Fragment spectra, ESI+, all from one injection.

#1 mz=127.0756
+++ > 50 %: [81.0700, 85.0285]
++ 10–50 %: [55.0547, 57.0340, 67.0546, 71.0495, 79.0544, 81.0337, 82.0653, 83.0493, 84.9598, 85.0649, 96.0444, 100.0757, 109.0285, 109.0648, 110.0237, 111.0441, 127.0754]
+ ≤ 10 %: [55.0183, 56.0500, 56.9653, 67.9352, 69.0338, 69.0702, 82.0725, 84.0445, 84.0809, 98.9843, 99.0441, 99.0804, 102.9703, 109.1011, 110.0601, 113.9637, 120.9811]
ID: C7H11O2+; most likely C7H10O2 as [M+H]+. No structure assigned. Retention 34 s.
Annotated peaks: m/z 127.0754 precursor; m/z 111.0441 C6H7O2+ (CH4 lost); m/z 109.0648 C7H9O+ (H2O lost); m/z 99.0804 C6H11O+ (CO lost); m/z 99.0441 C5H7O2+ (C2H4 lost); m/z 85.0649 C5H9O+ (C2H2O lost); m/z 85.0285 C4H5O2+ (C3H6 lost); m/z 83.0493 C5H7O+ (C2H4O lost); m/z 81.0700 C6H9+ (CH2O2 lost); m/z 81.0337 C5H5O+ (C2H6O lost); m/z 79.0544 C6H7+ (CH4O2 lost); m/z 71.0495 C4H7O+ (C3H4O lost); m/z 69.0702 C5H9+ (C2H2O2 lost); m/z 67.0546 C5H7+ (C2H4O2 lost); m/z 57.0340 C3H5O+ (C4H6O lost); m/z 55.0547 C4H7+ (C3H4O2 lost); m/z 55.0183 C3H3O+ (C4H8O lost)

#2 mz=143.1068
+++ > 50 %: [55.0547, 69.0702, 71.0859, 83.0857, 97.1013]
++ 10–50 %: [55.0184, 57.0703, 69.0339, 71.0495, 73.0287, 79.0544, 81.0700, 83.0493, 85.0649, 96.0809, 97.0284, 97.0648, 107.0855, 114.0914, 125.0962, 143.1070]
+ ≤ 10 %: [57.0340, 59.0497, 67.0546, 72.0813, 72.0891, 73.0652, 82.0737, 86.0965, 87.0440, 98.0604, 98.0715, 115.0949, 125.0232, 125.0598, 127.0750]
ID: C8H15O2+; most likely C8H14O2 as [M+H]+. No structure assigned. Retention 15 s.
Annotated peaks: m/z 143.1070 precursor; m/z 125.0962 C8H13O+ (H2O lost); m/z 107.0855 C8H11+ (2 H2O lost); m/z 97.1013 C7H13+ (CH2O2 lost); m/z 97.0648 C6H9O+ (C2H6O lost); m/z 85.0649 C5H9O+ (C3H6O lost); m/z 83.0857 C6H11+ (C2H4O2 lost); m/z 83.0493 C5H7O+ (C3H8O lost); m/z 81.0700 C6H9+ (C2H6O2 lost); m/z 79.0544 C6H7+ (C2H8O2 lost); m/z 73.0652 C4H9O+ (C4H6O lost); m/z 73.0287 C3H5O2+ (C5H10 lost); m/z 71.0859 C5H11+ (C3H4O2 lost); m/z 71.0495 C4H7O+ (C4H8O lost); m/z 69.0702 C5H9+ (C3H6O2 lost); m/z 69.0339 C4H5O+ (C4H10O lost); m/z 67.0546 C5H7+ (C3H8O2 lost); m/z 57.0703 C4H9+ (C4H6O2 lost); m/z 57.0340 C3H5O+ (C5H10O lost); m/z 55.0547 C4H7+ (C4H8O2 lost); m/z 55.0184 C3H3O+ (C5H12O lost)
Possible structures for C8H14O2 [M+H]+ (probability): 10% CCCC1CCCC(=O)O1; 90% something else

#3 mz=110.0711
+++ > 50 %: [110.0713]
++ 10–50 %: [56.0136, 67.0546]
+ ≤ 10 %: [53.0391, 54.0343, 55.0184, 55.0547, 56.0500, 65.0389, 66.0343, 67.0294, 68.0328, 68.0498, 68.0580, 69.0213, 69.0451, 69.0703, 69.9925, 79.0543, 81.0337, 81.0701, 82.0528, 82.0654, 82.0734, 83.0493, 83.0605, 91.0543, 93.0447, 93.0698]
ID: C5H8N3+; most likely C5H7N3 as [M+H]+. No structure assigned. Retention 32 s.

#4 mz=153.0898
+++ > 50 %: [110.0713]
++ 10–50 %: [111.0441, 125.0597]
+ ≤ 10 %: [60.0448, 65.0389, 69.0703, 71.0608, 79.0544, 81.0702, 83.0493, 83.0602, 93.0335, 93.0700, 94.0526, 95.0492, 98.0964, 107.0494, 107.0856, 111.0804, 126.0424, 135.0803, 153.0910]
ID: C9H13O2+; most likely C9H12O2 as [M+H]+. No structure assigned. Retention 15 s.

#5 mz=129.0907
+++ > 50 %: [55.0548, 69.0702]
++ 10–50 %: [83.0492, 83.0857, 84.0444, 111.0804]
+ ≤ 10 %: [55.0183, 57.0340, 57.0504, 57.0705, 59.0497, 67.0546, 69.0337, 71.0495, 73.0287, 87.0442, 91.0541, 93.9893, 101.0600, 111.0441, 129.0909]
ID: C7H13O2+; most likely C7H12O2 as [M+H]+. No structure assigned. Retention 20 s.
Annotated peaks: m/z 129.0909 precursor; m/z 111.0804 C7H11O+ (H2O lost); m/z 101.0600 C5H9O2+ (C2H4 lost); m/z 87.0442 C4H7O2+ (C3H6 lost); m/z 83.0857 C6H11+ (CH2O2 lost); m/z 83.0492 C5H7O+ (C2H6O lost); m/z 71.0495 C4H7O+ (C3H6O lost); m/z 69.0702 C5H9+ (C2H4O2 lost); m/z 69.0337 C4H5O+ (C3H8O lost); m/z 59.0497 C3H7O+ (C4H6O lost); m/z 55.0548 C4H7+ (C3H6O2 lost)

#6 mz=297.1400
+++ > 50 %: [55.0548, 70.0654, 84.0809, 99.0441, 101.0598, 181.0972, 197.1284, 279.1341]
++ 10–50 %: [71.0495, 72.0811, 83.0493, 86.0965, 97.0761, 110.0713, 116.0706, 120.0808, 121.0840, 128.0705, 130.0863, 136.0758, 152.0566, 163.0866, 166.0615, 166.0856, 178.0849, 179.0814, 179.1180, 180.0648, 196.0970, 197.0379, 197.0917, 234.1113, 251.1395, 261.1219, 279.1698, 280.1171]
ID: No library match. Candidate ion formulas, none certain: C13H21N4O2S+, score 0.12. Fragments with one fitting formula: 120.0808 C8H10N+, 116.0706 C5H10NO2+, 97.0761 C5H9N2+, 86.0965 C5H12N+, 84.0809 C5H10N+, 72.0811 C4H10N+, 70.0654 C4H8N+, 55.0548 C4H7+. Commonly read as 120.0808 (phenylalanine immonium), 86.0965 (leucine or isoleucine immonium), 84.0809 (lysine or pipecolate immonium), though other structures fit. Retention 34 s.

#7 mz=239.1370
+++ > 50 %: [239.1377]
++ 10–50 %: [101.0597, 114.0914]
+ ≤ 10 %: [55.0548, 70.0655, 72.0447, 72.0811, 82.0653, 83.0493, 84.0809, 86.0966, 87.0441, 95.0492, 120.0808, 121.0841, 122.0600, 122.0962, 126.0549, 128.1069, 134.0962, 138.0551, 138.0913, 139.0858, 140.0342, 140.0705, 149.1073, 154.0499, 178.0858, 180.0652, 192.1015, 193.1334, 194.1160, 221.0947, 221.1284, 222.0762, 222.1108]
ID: C10H20N2NaO3+; most likely C10H20N2O3 as [M+Na]+. No structure assigned. Likely class: Carboxylic acids and derivatives. This ion alone may not settle the call. Retention 36 s.
Annotated peaks: m/z 239.1377 precursor; m/z 222.1108 C10H17NNaO3+ (NH3 lost); m/z 194.1160 C9H17NNaO2+ (CH3NO lost); m/z 149.1073 C9H13N2+ (CH7NaO3 lost); m/z 140.0705 C7H10NO2+ (C3H10NNaO lost); m/z 139.0858 C7H11N2O+; m/z 138.0913 C8H12NO+; m/z 138.0551 C7H8NO2+; m/z 134.0962 C9H12N+; m/z 128.1069 C7H14NO+; m/z 126.0549 C6H8NO2+; m/z 122.0962 C8H12N+; m/z 122.0600 C7H8NO+; m/z 120.0808 C8H10N+; m/z 114.0914 C6H12NO+; m/z 101.0597 C5H9O2+; m/z 95.0492 C6H7O+; m/z 87.0441 C4H7O2+; m/z 86.0966 C5H12N+; m/z 84.0809 C5H10N+; m/z 83.0493 C5H7O+; m/z 82.0653 C5H8N+; m/z 72.0811 C4H10N+; m/z 72.0447 C3H6NO+; m/z 70.0655 C4H8N+; m/z 55.0548 C4H7+

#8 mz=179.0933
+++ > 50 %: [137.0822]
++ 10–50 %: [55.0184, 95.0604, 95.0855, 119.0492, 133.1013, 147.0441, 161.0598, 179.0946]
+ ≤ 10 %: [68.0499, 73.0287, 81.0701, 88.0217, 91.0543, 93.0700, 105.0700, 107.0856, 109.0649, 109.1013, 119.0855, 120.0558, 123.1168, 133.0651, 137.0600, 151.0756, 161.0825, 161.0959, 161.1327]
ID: Tentative composition C8H11N4O+. This scan alone may not settle the call. Retention 24 s.
Annotated peaks: m/z 179.0946 precursor; m/z 137.0822 C6H9N4+ (C2H2O lost); m/z 95.0604 C5H7N2+ (C3H4N2O lost); m/z 81.0701 C6H9+ (C2H2N4O lost); m/z 68.0499 C4H6N+; m/z 55.0184 C3H3O+

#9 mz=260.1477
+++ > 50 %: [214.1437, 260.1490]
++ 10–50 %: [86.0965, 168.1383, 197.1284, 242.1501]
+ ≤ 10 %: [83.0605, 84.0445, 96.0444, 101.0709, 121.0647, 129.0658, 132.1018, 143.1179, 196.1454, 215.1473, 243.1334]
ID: Tentative composition C12H22NO5+. Likely class: Carboxylic acids and derivatives. Retention 35 s.
Annotated peaks: m/z 260.1490 precursor; m/z 214.1437 C11H20NO3+ (CH2O2 lost); m/z 168.1383 C10H18NO+ (C2H4O4 lost); m/z 132.1018 C6H14NO2+; m/z 86.0965 C5H12N+; m/z 84.0445 C4H6NO+

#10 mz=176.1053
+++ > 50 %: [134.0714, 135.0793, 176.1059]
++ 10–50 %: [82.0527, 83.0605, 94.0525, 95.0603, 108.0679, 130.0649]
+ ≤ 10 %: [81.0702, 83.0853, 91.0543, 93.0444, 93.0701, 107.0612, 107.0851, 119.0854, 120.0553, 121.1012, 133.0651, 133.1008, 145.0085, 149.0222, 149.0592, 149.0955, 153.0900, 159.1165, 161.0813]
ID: Tentative composition C9H15NNaO+. This ion alone may not settle the call. Retention 19 s.
Annotated peaks: m/z 176.1059 precursor; m/z 119.0854 C9H11+ (H4NNaO lost); m/z 93.0701 C7H9+ (C2H6NNaO lost); m/z 91.0543 C7H7+ (C2H8NNaO lost)

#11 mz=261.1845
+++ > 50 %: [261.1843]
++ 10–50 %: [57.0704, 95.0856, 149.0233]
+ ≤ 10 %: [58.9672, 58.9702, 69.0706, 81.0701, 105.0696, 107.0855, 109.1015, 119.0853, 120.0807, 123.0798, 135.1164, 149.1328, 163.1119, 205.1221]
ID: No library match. Formula: undetermined. Neutral losses: C4H8 to 205.1221. Fragments with one fitting formula: 149.1328 C11H17+, 119.0853 C9H11+, 109.1015 C8H13+, 107.0855 C8H11+, 105.0696 C8H9+, 95.0856 C7H11+, 81.0701 C6H9+, 69.0706 C5H9+, 57.0704 C4H9+. Retention 31 s.

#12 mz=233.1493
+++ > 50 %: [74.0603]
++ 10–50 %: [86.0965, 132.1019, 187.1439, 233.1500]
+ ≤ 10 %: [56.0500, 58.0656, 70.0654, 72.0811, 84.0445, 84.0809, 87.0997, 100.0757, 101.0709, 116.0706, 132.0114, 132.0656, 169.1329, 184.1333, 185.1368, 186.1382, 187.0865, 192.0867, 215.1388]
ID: C10H21N2O4+; most likely C10H20N2O4 as [M+H]+. No structure assigned. Likely class: Carboxylic acids and derivatives. Retention 33 s.
Annotated peaks: m/z 233.1500 precursor; m/z 215.1388 C10H19N2O3+ (H2O lost); m/z 187.1439 C9H19N2O2+ (CH2O2 lost); m/z 132.1019 C6H14NO2+; m/z 101.0709 C4H9N2O+; m/z 86.0965 C5H12N+; m/z 74.0603 C3H8NO+; m/z 56.0500 C3H6N+
Possible structures for C10H20N2O4 [M+H]+ (probability): 30% Threonylleucine, CC(C)CC(NC(=O)C(N)C(C)O)C(=O)O; 10% Thr-Ile, CCC(C)C(NC(=O)C(N)C(C)O)C(=O)O; 60% something else

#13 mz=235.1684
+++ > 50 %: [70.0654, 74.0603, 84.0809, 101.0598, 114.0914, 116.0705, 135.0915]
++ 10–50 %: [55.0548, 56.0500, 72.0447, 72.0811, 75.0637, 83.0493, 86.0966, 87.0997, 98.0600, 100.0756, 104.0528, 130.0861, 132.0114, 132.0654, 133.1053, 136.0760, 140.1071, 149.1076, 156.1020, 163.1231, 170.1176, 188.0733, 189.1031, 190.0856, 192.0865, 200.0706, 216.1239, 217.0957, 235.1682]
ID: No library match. Formula: undetermined. Fragments with one fitting formula: 86.0966 C5H12N+, 84.0809 C5H10N+, 72.0811 C4H10N+, 70.0654 C4H8N+, 56.0500 C3H6N+, 55.0548 C4H7+. Commonly read as 86.0966 (leucine or isoleucine immonium), 84.0809 (lysine or pipecolate immonium), 70.0654 (proline immonium), though other structures fit. Retention 32 s.

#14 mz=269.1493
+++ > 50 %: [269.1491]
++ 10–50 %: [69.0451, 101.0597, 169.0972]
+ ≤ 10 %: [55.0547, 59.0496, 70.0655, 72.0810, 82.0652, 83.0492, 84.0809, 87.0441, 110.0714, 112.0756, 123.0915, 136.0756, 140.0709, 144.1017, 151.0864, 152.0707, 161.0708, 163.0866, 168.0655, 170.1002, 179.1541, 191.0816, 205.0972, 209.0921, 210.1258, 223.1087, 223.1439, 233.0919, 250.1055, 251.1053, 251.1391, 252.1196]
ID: Tentative composition C13H21N2O4+. This scan alone may not settle the call. Retention 36 s.
Annotated peaks: m/z 269.1491 precursor; m/z 251.1391 C13H19N2O3+ (H2O lost); m/z 223.1439 C12H19N2O2+ (CH2O2 lost); m/z 209.0921 C10H13N2O3+ (C3H8O lost); m/z 191.0816 C10H11N2O2+ (C3H10O2 lost); m/z 169.0972 C8H13N2O2+; m/z 168.0655 C8H10NO3+; m/z 152.0707 C8H10NO2+; m/z 123.0915 C7H11N2+; m/z 112.0756 C6H10NO+; m/z 101.0597 C5H9O2+; m/z 84.0809 C5H10N+; m/z 83.0492 C5H7O+; m/z 72.0810 C4H10N+; m/z 70.0655 C4H8N+; m/z 69.0451 C3H5N2+; m/z 59.0496 C3H7O+; m/z 55.0547 C4H7+

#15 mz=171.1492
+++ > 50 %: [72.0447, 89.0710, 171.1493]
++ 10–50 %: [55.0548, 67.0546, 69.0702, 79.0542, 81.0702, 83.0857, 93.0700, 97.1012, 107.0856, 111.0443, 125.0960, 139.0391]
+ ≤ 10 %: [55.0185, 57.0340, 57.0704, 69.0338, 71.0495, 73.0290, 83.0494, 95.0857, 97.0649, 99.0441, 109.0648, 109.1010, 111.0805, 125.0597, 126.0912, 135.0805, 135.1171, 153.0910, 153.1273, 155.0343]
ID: [M+H]+ of C9H18N2O, probably 3-Cyclohexyl-1,1-dimethylurea, CN(C)C(=O)NC1CCCCC1. Retention 26 s.
Annotated peaks: m/z 171.1493 precursor; m/z 126.0912 C7H12NO+ (C2H7N lost); m/z 125.0960 C8H13O+ (CH6N2 lost); m/z 111.0805 C7H11O+ (C2H8N2 lost); m/z 107.0856 C8H11+ (CH8N2O lost); m/z 97.1012 C7H13+ (C2H6N2O lost); m/z 97.0649 C6H9O+ (C3H10N2 lost); m/z 93.0700 C7H9+ (C2H10N2O lost); m/z 89.0710 C3H9N2O+ (C6H10 lost); m/z 83.0857 C6H11+ (piece *C1CCCCC1); m/z 83.0494 C5H7O+ (C4H12N2 lost); m/z 81.0702 C6H9+ (C3H10N2O lost); m/z 79.0542 C6H7+ (C3H12N2O lost); m/z 72.0447 C3H6NO+ (C6H13N lost); m/z 71.0495 C4H7O+; m/z 69.0702 C5H9+; m/z 69.0338 C4H5O+; m/z 67.0546 C5H7+; m/z 57.0704 C4H9+; m/z 55.0548 C4H7+; m/z 55.0185 C3H3O+
Possible structures for C9H18N2O [M+H]+ (probability): 79% 3-Cyclohexyl-1,1-dimethylurea, CN(C)C(=O)NC1CCCCC1; 5% N,N,4,4,6-pentamethyl-5,6-dihydro-1,3-oxazin-2-amine, CC1CC(C)(C)N=C(N(C)C)O1; 16% something else

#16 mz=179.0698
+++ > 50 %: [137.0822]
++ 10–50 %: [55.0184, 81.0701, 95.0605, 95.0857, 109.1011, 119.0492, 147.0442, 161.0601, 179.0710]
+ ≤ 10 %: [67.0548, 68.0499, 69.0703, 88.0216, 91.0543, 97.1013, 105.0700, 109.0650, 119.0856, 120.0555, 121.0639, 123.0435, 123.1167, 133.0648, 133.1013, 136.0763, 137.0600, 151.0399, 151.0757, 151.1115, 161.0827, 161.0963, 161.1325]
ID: Ion formula C10H11O3+; adduct and structure open. Retention 20 s.

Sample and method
Species: Homo sapiens
Mass spectrometer: Q Exactive
Method: C18 positive ESI, Q Exactive
Material: feces
Extract: ethanol-water (9:1)
Clinical group: healthy
Title: Amerindians UrbanizationGradient
Repository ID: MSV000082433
